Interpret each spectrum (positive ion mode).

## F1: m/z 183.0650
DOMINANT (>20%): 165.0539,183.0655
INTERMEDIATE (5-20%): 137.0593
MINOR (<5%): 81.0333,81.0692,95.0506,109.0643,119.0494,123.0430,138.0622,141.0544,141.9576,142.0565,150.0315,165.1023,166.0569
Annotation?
Tentatively 3,5-Dihydroxyphenylpropionoic acid, O=C(O)CCc1cc(O)cc(O)c1 (C9H10O4, [M+H]+). Estimated probability 0.60. Retention time: 199 s.
Fragment ions: 183.0655: C9H11O4+ precursor; 165.0539: C9H9O3+ loss of H2O; 141.0544: C7H9O3+ loss of C2H2O; 137.0593: C8H9O2+ loss of CH2O2; 119.0494: C8H7O+ loss of CH2O2 + H2O
Ranked candidates for C9H10O4 [M+H]+: 0.60 3,5-Dihydroxyphenylpropionoic acid, O=C(O)CCc1cc(O)cc(O)c1; 0.40 none of these

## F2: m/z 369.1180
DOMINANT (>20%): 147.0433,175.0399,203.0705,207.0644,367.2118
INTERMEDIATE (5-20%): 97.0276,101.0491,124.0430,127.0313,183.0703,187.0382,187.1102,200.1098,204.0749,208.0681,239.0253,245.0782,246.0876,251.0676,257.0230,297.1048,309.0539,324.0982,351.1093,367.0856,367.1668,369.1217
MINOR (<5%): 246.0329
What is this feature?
Likely formula C17H22O10 ([M+H-H2O]+, ion C17H21O9+). This scan alone may not settle the call. Estimated probability 0.82. Retention time: 198 s.
Fragment ions: 369.1217: C17H21O9+ precursor; 207.0644: C11H11O4+; 203.0705: C12H11O3+; 187.0382: C11H7O3+; 147.0433: C9H7O2+; 97.0276: C5H5O2+

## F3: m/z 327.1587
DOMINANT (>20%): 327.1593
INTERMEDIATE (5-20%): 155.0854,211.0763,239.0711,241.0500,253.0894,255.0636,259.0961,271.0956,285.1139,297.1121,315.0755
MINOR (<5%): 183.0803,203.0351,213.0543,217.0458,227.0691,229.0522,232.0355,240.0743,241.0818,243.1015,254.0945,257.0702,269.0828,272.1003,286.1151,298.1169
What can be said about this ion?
Ion formula C20H23O4+; adduct and structure open. This scan alone may not settle the call. Retention time: 199 s.

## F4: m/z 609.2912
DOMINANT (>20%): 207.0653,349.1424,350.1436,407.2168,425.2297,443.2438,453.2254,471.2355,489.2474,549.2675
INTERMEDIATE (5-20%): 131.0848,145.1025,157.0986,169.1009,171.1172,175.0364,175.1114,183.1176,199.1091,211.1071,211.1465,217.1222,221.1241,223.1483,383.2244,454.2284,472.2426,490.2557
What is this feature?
Ion formula probably C31H45O12+. This scan alone may not settle the call. Retention time: 200 s.

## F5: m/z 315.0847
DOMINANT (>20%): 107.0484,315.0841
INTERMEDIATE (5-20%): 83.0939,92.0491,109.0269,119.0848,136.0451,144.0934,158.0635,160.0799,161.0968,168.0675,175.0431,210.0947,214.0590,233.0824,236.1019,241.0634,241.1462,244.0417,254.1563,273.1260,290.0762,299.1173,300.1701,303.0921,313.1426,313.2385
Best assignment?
By mass alone: 119.0848 C9H11+, 92.0491 C6H6N+. Retention time: 197 s.

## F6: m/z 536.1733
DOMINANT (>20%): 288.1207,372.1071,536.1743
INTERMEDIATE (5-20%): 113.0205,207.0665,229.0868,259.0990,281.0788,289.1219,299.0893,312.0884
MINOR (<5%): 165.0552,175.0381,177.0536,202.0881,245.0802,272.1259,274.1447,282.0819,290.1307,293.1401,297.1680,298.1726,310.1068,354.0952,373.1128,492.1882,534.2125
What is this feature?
Ion formula probably C23H31NNaO12+. This scan alone may not settle the call. Estimated probability 0.69. Retention time: 195 s.
Fragment ions: 536.1743: C23H31NNaO12+ precursor; 354.0952: C17H17NNaO6+; 299.0893: C15H16NaO5+; 297.1680: C16H25O5+; 288.1207: C14H19NNaO4+; 281.0788: C15H14NaO4+; 272.1259: C14H19NNaO3+; 259.0990: C18H13NO+•; 245.0802: C14H13O4+; 207.0665: C14H9NO+•; 177.0536: C10H9O3+; 175.0381: C10H7O3+; 165.0552: C9H9O3+; 113.0205: C3H6NaO3+

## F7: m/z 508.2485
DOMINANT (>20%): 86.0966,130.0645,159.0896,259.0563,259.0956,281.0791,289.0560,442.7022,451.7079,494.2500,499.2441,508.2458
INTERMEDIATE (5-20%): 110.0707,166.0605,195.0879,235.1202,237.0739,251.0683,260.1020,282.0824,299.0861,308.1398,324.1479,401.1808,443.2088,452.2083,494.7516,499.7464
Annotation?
By mass alone: 130.0645 C9H8N+, 110.0707 C5H8N3+, 86.0966 C5H12N+. Commonly read as 130.0645 (indole methylene), 110.0707 (histidine immonium), 86.0966 (leucine or isoleucine immonium), though other structures fit. Retention time: 196 s.

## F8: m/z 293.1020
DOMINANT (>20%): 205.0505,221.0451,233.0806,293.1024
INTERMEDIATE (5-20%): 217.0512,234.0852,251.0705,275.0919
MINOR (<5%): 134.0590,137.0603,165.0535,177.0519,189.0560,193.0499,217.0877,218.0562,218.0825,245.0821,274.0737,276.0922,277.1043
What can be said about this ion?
Likely formula C15H16O6 ([M+H]+, ion C15H17O6+). This scan alone may not settle the call. Estimated probability 0.74. Retention time: 196 s.
Fragment ions: 293.1024: C15H17O6+ precursor; 275.0919: C15H15O5+ loss of H2O; 233.0806: C13H13O4+ loss of C2H4O2; 165.0535: C9H9O3+; 137.0603: C8H9O2+
Ranked candidates for C15H16O6 [M+H]+: 0.06 LL-Z1640-6, COc1cc(O)c2c(=O)oc(CC(O)CC(C)=O)cc2c1; 0.04 Phomonaphthalenone A, COc1cc(O)c2c(c1O)C1OC3(C)CC1C(CO3)C2=O; 0.90 none of these

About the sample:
Source: Citrus sinensis
MS platform: maXis 4G
Preparation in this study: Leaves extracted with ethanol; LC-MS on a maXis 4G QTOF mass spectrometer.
Run details: method: maXis 4G LC-MS; extract: ethanol; material: leaf
Title: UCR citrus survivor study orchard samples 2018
